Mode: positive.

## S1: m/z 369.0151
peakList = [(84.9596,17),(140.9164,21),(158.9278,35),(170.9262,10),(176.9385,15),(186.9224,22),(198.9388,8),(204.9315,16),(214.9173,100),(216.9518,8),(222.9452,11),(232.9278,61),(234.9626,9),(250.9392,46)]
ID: Likely inorganic or metal-containing ion. Observed at 0.2 min.

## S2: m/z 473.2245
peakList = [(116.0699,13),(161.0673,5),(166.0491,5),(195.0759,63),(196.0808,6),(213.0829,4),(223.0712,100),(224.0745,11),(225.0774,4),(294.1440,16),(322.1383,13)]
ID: By mass alone: 116.0699 C5H10NO2+. Formula candidates: C20H33N4O9+ (100% of fragment height). Observed at 2.3 min.

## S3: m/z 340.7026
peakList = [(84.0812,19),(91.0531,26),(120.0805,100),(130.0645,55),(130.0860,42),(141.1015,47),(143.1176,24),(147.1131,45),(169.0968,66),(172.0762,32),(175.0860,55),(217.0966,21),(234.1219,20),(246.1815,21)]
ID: By mass alone: 130.0860 C6H12NO2+, 130.0645 C9H8N+, 120.0805 C8H10N+, 84.0812 C5H10N+. Often a marker: 130.0645 (indole methylene), 120.0805 (phenylalanine immonium), 84.0812 (lysine or pipecolate immonium); isomers are possible. Observed at 2.9 min.

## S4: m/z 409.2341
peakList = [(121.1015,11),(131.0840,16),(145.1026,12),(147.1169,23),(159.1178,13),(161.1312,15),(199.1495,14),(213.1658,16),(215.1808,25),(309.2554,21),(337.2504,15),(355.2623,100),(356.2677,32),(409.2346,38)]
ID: Best ion formula, uncertain: C24H34NaO4+. Observed at 5.4 min.

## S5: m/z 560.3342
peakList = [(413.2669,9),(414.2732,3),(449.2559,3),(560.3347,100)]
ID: Likely formula C33H47NO5 ([M+Na]+, ion C33H47NNaO5+). Class: Steroids and steroid derivatives. Another ion of the same compound would help confirm this. Observed at 6.1 min.
Peak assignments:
  560.3347 C33H47NNaO5+ (precursor)
  449.2559 C28H35NO4+•

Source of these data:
Organism listed for the study: Acinonyx jubatus
MS platform: maXis
Method: C18 positive ESI maXis
Data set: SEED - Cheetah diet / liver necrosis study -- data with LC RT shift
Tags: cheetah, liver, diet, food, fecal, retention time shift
